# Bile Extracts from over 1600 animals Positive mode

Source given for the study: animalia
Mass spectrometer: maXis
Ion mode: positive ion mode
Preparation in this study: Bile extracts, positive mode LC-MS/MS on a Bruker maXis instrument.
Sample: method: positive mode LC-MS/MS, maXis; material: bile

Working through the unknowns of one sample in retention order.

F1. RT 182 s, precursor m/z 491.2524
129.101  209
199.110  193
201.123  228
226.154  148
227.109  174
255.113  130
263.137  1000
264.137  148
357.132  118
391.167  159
Ion C24H35N4O7+, likely [M+H]+ of C24H34N4O7; structure open. A better scan would help confirm this.
Peak formulas, by exact mass: 129.101: C6H13N2O+ | 199.110: C14H15O+ | 201.123: C9H17N2O3+ | 226.154: C11H20N3O2+ | 263.137: C14H19N2O3+ | 264.137: C18H18NO+ | 357.132: C20H21O6+ loss of C4H14N4O | 391.167: C23H23N2O4+ loss of CH12N2O3
Structure candidates for C24H34N4O7 [M+H]+, most likely first: 0.08 CC(C)C(NC(=O)C(N)CCC(=O)O)C(=O)N1CCCC1C(=O)NC(Cc1ccccc1)C(=O)O (in silico) | 0.07 CCC(C)C(NC(=O)C(N)CC(=O)O)C(=O)N1CCCC1C(=O)NC(Cc1ccccc1)C(=O)O | 0.85 not listed

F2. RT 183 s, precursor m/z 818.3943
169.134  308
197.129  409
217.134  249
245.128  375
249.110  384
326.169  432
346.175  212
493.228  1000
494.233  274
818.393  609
Ion C38H56N7O13+, likely [M+H]+ of C38H55N7O13; structure open.
Peak formulas, by exact mass: 169.134: C9H17N2O+ | 197.129: C10H17N2O2+ | 217.134: C13H17N2O+ | 245.128: C14H17N2O2+ | 818.393: precursor
Structure candidates for C38H55N7O13 [M+H]+, most likely first: 0.18 CC(C)C(NC(=O)C1CCCN1)C(=O)NC(CCC(=O)O)C(=O)N1CCCC1C(=O)NC(Cc1ccccc1)C(=O)NC(C(=O)NC(CCC(=O)O)C(=O)O)C(C)O (in silico) | 0.82 not listed

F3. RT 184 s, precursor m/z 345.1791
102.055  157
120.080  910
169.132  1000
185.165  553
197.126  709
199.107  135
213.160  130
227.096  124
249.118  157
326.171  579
Ion C19H25N2O4+, likely [M+H]+ of C19H24N2O4; structure open. Class: Tetrahydroisoquinolines. A better scan would help confirm this.
Peak formulas, by exact mass: 102.055: C4H8NO2+ | 120.080: C8H10N+ | 169.132: C9H17N2O+ loss of C10H8O3 | 197.126: C10H17N2O2+ loss of C9H8O2 | 199.107: C9H15N2O3+ loss of C10H10O | 213.160: C11H21N2O2+ loss of C8H4O2
Structure candidates for C19H24N2O4 [M+H]+, most likely first: 0.11 O=C(C1CCC(O)CC1)N1CC(=O)N2CCc3ccc(O)cc3C2C1 (in silico) | 0.03 O=C(C1CCCC(O)C1)N1CC(=O)N2CCc3ccc(O)cc3C2C1 (in silico) | 0.86 not listed

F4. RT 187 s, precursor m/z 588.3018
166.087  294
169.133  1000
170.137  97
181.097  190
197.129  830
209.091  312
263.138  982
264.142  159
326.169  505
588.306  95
[M+H]+ of C29H41N5O8; probably CC(C)C(NC(=O)C1CCCN1)C(=O)NC(CCC(=O)O)C(=O)N1CCCC1C(=O)NC(Cc1ccccc1)C(=O)O or a near isomer. Class: Polypeptides.
Peak formulas, by exact mass: 166.087: C9H12NO2+ | 169.133: C9H17N2O+ | 181.097: C9H13N2O2+ | 197.129: C10H17N2O2+ | 209.091: C10H13N2O3+ | 263.138: C14H19N2O3+ | 588.306: precursor
Structure candidates for C29H41N5O8 [M+H]+, most likely first: 0.80 CC(C)C(NC(=O)C1CCCN1)C(=O)NC(CCC(=O)O)C(=O)N1CCCC1C(=O)NC(Cc1ccccc1)C(=O)O | 0.20 not listed

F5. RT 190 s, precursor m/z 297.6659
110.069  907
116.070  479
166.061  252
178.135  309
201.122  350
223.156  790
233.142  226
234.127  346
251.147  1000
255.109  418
Unassigned.

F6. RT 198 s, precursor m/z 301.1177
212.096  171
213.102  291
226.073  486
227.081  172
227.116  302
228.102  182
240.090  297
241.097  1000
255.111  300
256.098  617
Ion C16H17N2O4+, likely [M+H]+ of C16H16N2O4; structure open.
Peak formulas, by exact mass: 213.102: C13H13N2O+ loss of C3H4O3 | 227.081: C13H11N2O2+ loss of C3H6O2 | 227.116: C14H15N2O+ loss of C2H2O3 | 228.102: C14H14NO2+ loss of C2H3NO2 | 241.097: C14H13N2O2+ loss of C2H4O2 | 255.111: C15H15N2O2+ loss of CH2O2 | 256.098: C15H14NO3+ loss of CH3NO
Structure candidates for C16H16N2O4 [M+H]+, most likely first: 0.15 C=CC1=C(C)C(=CC2=NC(=O)C(CCC(=O)O)=C2C)NC1=O | 0.04 CCc1cc(=O)n(C)c2c1C(=O)C1=C(NC(O)C=C1C)C2=O | 0.81 not listed

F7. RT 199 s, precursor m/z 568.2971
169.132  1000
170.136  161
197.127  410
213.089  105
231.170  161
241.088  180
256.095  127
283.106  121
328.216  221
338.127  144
Ion C26H42N5O9+, likely [M+H]+ of C26H41N5O9; structure open. Class: Polypeptides. A better scan would help confirm this.
Peak formulas, by exact mass: 169.132: C9H17N2O+ | 197.127: C10H17N2O2+ | 213.089: C14H13O2+ | 231.170: C11H23N2O3+ | 256.095: C15H14NO3+ | 283.106: C16H15N2O3+ | 328.216: C11H30N5O6+ | 338.127: C10H20N5O8+
Structure candidates for C26H41N5O9 [M+H]+, most likely first: 0.07 CC(C)CC(NC(=O)C(NC(=O)C1CCCN1C(=O)C(CCC(=O)O)NC(=O)C1CCC(=O)N1)C(C)C)C(=O)O (in silico) | 0.03 CCC(C)C(NC(=O)C(NC(=O)C1CCCN1C(=O)C(CCC(=O)O)NC(=O)C1CCC(=O)N1)C(C)C)C(=O)O (in silico) | 0.90 not listed

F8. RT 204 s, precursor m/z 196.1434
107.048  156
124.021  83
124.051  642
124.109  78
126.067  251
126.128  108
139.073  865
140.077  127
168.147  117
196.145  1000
Ion C10H18N3O+, likely [M+H]+ of C10H17N3O; structure open. A better scan would help confirm this.
Peak formulas, by exact mass: 107.048: C7H7O+ loss of C3H11N3 | 124.051: C5H6N3O+ loss of C5H12 | 126.067: C5H8N3O+ loss of C5H10 | 126.128: C8H16N+ loss of C2H2N2O | 196.145: precursor

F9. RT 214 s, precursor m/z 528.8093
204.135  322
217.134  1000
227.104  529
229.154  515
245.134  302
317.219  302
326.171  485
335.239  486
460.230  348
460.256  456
Not annotated.

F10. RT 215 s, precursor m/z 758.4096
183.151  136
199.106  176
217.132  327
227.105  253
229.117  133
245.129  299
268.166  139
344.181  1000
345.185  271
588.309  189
Ion C37H56N7O10+, likely [M+H]+ of C37H55N7O10; structure open. Class: Carboxylic acids and derivatives. A better scan would help confirm this.
Peak formulas, by exact mass: 199.106: C9H15N2O3+ | 217.132: C13H17N2O+ | 227.105: C15H15O2+ | 245.129: C14H17N2O2+
Structure candidates for C37H55N7O10 [M+H]+, most likely first: 0.18 CC(NC(=O)C(N)C(C)C)C(=O)N1CCCC1C(=O)NC(Cc1ccccc1)C(=O)N1CCCC1C(=O)NC(CCC(=O)O)C(=O)NC(C(=O)O)C(C)C (in silico) | 0.82 not listed

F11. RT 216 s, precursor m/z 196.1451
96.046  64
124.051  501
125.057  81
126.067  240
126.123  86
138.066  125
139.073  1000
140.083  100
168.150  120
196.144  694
Ion C10H18N3O+, likely [M+H]+ of C10H17N3O; structure open.
Peak formulas, by exact mass: 124.051: C5H6N3O+ loss of C5H12 | 138.066: C6H8N3O+ loss of C4H10 | 140.083: C6H10N3O+ loss of C4H8 | 168.150: C9H18N3+ loss of CO | 196.144: precursor

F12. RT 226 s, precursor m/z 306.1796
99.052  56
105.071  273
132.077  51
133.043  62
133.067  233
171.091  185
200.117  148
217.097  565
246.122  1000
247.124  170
Ion C16H24N3O3+, likely [M+H]+ of C16H23N3O3; structure open.
Peak formulas, by exact mass: 132.077: C4H10N3O2+ loss of C12H14O | 171.091: C11H11N2+ loss of C5H13NO3 | 200.117: C12H14N3+ loss of C4H10O3 | 217.097: C12H13N2O2+ loss of C4H11NO | 246.122: C13H16N3O2+ loss of C3H8O

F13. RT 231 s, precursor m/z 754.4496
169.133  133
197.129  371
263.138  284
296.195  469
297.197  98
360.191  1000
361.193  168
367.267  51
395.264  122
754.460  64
Ion C39H60N7O8+, likely [M+H]+ of C39H59N7O8; structure open. Class: Polypeptides.
Peak formulas, by exact mass: 169.133: C9H17N2O+ | 197.129: C10H17N2O2+ | 263.138: C14H19N2O3+ | 296.195: C15H26N3O3+
Structure candidates for C39H59N7O8 [M+H]+, most likely first: 0.12 CC(C)C(N)C(=O)N1CCCC1C(=O)NC(C(=O)NC(C(=O)N1CCCC1C(=O)N1CCCC1C(=O)NC(Cc1ccccc1)C(=O)O)C(C)C)C(C)C (in silico) | 0.88 not listed

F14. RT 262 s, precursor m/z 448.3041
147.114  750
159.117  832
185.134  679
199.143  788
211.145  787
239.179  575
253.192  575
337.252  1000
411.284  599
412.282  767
[M+H-H2O]+ of C26H43NO6; a weak lead is glycohyocholic acid, CC(CCC(=O)NCC(=O)O)C1CCC2C3C(O)C(O)C4CC(O)CCC4(C)C3CCC12C or something close to it. Class: Steroids and steroid derivatives.
Peak formulas, by exact mass: 159.117: C12H15+ | 185.134: C14H17+ | 239.179: C18H23+ | 253.192: C19H25+ loss of C7H17NO5 | 337.252: C24H33O+ loss of C2H9NO4 | 412.282: C26H38NO3+ loss of 2 H2O
Structure candidates, most likely first: 0.08 glycohyocholic acid, CC(CCC(=O)NCC(=O)O)C1CCC2C3C(O)C(O)C4CC(O)CCC4(C)C3CCC12C as [M+H-H2O]+ | 0.05 CC(CCC(=O)NCC(=O)O)C1CCC2C3C(O)C=C4CC(O)CCC4(C)C3CCC12C as [M+H]+ | 0.87 not listed

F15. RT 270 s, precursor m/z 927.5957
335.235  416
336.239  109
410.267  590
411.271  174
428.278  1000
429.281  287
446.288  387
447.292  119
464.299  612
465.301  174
Tentative composition C52H83N2O12+.
Peak formulas, by exact mass: 335.235: C24H31O+ | 410.267: C26H36NO3+ | 428.278: C26H38NO4+ | 446.288: C26H40NO5+ | 464.299: C26H42NO6+

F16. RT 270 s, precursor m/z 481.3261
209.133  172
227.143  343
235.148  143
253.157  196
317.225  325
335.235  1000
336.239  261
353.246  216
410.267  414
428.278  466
Tentatively 7-oxo-glycodeoxycholate, CC(CCC(=O)NCC(=O)O)C1CCC2C3C(=O)CC4CC(O)CCC4(C)C3CC(O)C12C (C26H41NO6, [M+NH4]+).
Peak formulas, by exact mass: 209.133: C16H17+ | 227.143: C16H19O+ | 235.148: C18H19+ | 253.157: C18H21O+ | 317.225: C24H29+ loss of C2H16N2O6 | 353.246: C24H33O2+ loss of C2H12N2O4 | 410.267: C26H36NO3+ loss of H9NO3 | 428.278: C26H38NO4+ loss of 2 H2O + NH3
Structure candidates for C26H41NO6 [M+NH4]+, most likely first: 0.64 7-oxo-glycodeoxycholate, CC(CCC(=O)NCC(=O)O)C1CCC2C3C(=O)CC4CC(O)CCC4(C)C3CC(O)C12C | 0.36 not listed

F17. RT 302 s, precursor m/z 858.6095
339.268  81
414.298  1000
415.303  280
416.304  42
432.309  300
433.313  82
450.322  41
Tentative composition C50H84NO10+. This ion alone may not settle the call.
Peak formulas, by exact mass: 339.268: C24H35O+ | 414.298: C26H40NO3+ | 432.309: C26H42NO4+ | 450.322: C26H44NO5+

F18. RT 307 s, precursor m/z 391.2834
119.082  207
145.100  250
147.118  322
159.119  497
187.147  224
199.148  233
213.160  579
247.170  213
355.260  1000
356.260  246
Ion C24H39O4+, likely [M+H]+ of C24H38O4; structure open. Class: Steroids and steroid derivatives.
Peak formulas, by exact mass: 145.100: C11H13+ | 187.147: C14H19+ | 199.148: C15H19+ loss of C9H20O4 | 247.170: C16H23O2+ loss of C8H16O2 | 355.260: C24H35O2+ loss of 2 H2O
Structure candidates, most likely first: 0.16 CC(CCC(=O)O)C1CCC2C3CC(=O)C4CC(O)CCC4(C)C3CCC12C as [M+H]+ | 0.06 3beta,7beta-Dihydroxychol-5-en-24-oic Acid, CC(CCC(=O)O)C1CCC2C3C(O)C=C4CC(O)CCC4(C)C3CCC12C as [M+H]+ | 0.04 Muricholic acid, CC(CCC(=O)O)C1CCC2C3C(O)C(O)C4CC(O)CCC4(C)C3CCC12C as [M+H-H2O]+ | 0.04 12alpha-hydroxy-3-oxo-5beta-cholan-24-oate, CC(CCC(=O)O)C1CCC2C3CCC4CC(=O)CCC4(C)C3CC(O)C12C as [M+H]+ | 0.70 not listed

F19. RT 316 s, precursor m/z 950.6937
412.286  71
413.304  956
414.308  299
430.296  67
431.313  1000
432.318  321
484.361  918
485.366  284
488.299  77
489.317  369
[2M+NH4]+ of C27H46O6; probably CC(CCCC(CO)C(=O)O)C1CCC2C3C(O)CC4CC(O)CCC4(C)C3CC(O)C12C or a near isomer. This ion alone may not settle the call.
Peak formulas, by exact mass: 413.304: C27H41O3+ | 430.296: C26H40NO4+ | 431.313: C27H43O4+ | 484.361: C27H50NO6+ | 488.299: C28H42NO6+

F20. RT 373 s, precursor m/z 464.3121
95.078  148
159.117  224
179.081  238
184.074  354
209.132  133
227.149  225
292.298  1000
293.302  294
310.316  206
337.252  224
Tentatively the lipid LPE O-18:2 (C23H46NO6P, [M+H]+). A better scan would help confirm this.
Peak formulas, by exact mass: 159.117: C12H15+ | 179.081: C7H16O3P+ | 209.132: C16H17+ | 292.298: C20H38N+ loss of C3H9O6P

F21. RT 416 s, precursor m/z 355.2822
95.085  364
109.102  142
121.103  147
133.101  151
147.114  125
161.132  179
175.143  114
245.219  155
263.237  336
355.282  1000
The ion is C21H39O4+.

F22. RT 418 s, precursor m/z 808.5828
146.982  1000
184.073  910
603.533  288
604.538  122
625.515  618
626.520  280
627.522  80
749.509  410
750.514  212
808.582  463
Tentative composition C46H83NO8P+. Class: Glycerophospholipids. A better scan would help confirm this.
Peak formulas, by exact mass: 184.073: C5H15NO4P+ | 603.533: C39H71O4+ | 749.509: C43H74O8P+ loss of C3H9N | 808.582: precursor

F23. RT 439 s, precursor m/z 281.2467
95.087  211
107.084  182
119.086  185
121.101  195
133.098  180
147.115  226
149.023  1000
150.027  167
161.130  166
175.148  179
The ion is C18H33O2+. Much of the strong signal is not assigned to this ion.

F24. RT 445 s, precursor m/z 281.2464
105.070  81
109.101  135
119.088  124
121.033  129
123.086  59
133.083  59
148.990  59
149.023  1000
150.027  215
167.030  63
The ion is C18H33O2+. A better scan would help confirm this. Much of the strong signal is not assigned to this ion.

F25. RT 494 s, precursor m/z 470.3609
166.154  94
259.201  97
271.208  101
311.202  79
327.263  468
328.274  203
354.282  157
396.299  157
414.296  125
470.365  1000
Losses from the precursor: C4H8 to 414.296.

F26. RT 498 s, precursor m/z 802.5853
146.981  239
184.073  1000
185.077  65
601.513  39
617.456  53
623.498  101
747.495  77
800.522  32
Ion C44H85NO9P+, likely [M+H]+ of C44H84NO9P; structure open. Class: Glycerophospholipids.
Peak formulas, by exact mass: 184.073: C5H15NO4P+

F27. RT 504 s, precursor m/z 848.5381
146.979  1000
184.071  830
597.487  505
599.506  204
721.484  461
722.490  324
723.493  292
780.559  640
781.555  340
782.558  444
Tentative composition C45H80NNaO10P+. This ion alone may not settle the call.

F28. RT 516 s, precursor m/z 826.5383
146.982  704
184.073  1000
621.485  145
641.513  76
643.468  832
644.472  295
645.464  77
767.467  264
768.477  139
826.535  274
Tentatively the lipid PC 40:9;O (C48H78NO9P, [M+H-H2O]+). A better scan would help confirm this.
Peak formulas, by exact mass: 767.467: C45H68O8P+ loss of C3H9N | 826.535: precursor

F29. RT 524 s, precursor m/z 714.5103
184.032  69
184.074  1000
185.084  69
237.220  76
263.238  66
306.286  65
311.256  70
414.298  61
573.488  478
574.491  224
Tentative composition C39H73NO8P+.
Peak formulas, by exact mass: 237.220: C16H29O+ | 263.238: C18H31O+ | 311.256: C19H35O3+ | 414.298: C19H45NO6P+ | 573.488: C37H65O4+ loss of C2H8NO4P

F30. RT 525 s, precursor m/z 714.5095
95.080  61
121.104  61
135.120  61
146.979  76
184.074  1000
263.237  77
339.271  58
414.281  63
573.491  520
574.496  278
Tentative composition C39H73NO8P+. Class: Glycerophospholipids.
Peak formulas, by exact mass: 263.237: C18H31O+ | 573.491: C37H65O4+ loss of C2H8NO4P | 574.496: C33H69NO4P+ loss of C6H4O4

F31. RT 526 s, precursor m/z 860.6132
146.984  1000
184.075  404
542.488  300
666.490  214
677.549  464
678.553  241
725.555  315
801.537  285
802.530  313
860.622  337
Ion C50H87NO8P+, likely [M+H]+ of C50H86NO8P; structure open.
Peak formulas, by exact mass: 146.984: C4H4O4P+ | 184.075: C12H10NO+ | 801.537: C47H78O8P+ loss of C3H9N | 802.530: C46H77NO8P+ loss of C4H10 | 860.622: precursor

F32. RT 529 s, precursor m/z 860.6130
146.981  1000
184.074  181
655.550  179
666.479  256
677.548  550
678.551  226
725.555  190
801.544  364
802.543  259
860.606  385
Tentative composition C50H87NO8P+. Class: Glycerophospholipids.
Peak formulas, by exact mass: 666.479: C38H69NO6P+ loss of C12H18O2 | 801.544: C47H78O8P+ loss of C3H9N | 802.543: C46H77NO8P+ loss of C4H10 | 860.606: precursor

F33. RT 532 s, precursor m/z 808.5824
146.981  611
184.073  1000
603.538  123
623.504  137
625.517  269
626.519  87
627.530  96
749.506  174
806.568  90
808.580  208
Probably PC 38:5, C46H82NO8P, as [M+H]+. A better scan would help confirm this.
Peak formulas, by exact mass: 184.073: C5H15NO4P+ | 603.538: C39H71O4+ | 749.506: C43H74O8P+ loss of C3H9N | 808.580: precursor

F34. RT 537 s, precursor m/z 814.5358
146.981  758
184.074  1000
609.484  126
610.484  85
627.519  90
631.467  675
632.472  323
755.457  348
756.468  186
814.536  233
Tentative composition C45H78NNaO8P+.
Peak formulas, by exact mass: 146.981: C2H5NaO4P+ | 755.457: C42H69NaO8P+ loss of C3H9N | 814.536: precursor
